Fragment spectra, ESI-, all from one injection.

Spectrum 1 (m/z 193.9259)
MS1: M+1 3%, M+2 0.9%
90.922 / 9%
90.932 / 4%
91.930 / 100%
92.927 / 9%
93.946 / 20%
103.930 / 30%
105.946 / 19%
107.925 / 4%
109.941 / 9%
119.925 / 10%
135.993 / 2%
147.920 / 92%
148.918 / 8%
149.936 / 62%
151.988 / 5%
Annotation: Likely inorganic or metal-containing ion. (p = 0.80). tR 521 s. Energy setting: 21.5.

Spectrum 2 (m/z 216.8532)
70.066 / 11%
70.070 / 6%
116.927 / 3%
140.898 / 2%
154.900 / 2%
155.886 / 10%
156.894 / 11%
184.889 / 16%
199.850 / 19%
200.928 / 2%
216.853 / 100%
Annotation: Likely inorganic or metal-containing ion. (p = 0.80). tR 521 s. Energy setting: 21.5.

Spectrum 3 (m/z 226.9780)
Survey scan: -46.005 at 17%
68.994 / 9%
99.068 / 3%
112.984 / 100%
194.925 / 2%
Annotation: Likely inorganic or metal-containing ion. (p = 0.65). tR 522 s. Energy setting: 21.5.

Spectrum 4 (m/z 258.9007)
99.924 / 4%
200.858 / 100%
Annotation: Likely inorganic or metal-containing ion. A better scan would help confirm this. (p = 0.78). tR 523 s. Energy setting: 21.5.

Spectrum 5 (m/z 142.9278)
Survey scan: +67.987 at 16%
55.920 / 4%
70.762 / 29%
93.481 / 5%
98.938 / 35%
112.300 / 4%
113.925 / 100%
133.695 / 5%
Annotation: Likely inorganic or metal-containing ion. A better scan would help confirm this. (p = 0.78). tR 524 s. Energy setting: 21.5.

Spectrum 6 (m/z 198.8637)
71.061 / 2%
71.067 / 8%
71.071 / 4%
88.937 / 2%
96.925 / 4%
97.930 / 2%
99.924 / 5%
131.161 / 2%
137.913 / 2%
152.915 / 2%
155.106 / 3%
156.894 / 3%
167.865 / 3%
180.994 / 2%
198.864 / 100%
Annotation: Likely inorganic or metal-containing ion. A better scan would help confirm this. (p = 0.78). tR 525 s. Energy setting: 21.5.

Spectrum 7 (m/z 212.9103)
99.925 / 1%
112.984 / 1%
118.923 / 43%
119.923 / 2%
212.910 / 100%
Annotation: Likely inorganic or metal-containing ion. (p = 0.80). tR 525 s. Energy setting: 21.5.

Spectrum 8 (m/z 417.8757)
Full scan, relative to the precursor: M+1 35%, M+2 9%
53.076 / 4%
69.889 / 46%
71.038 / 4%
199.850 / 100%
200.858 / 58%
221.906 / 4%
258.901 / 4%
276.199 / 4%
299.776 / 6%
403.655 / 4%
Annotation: Likely inorganic or metal-containing ion. (p = 0.80). tR 526 s. Energy setting: 21.5.

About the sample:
Species: Solanum lycopersicum
Acquired on: Thermo Q Exactive Plus Orbitrap
Treatment: control (no waterlogging)
Method: C30 reversed phase, negative mode
Material: roots
Extract: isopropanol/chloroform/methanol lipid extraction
Strain: Moneymaker
Title: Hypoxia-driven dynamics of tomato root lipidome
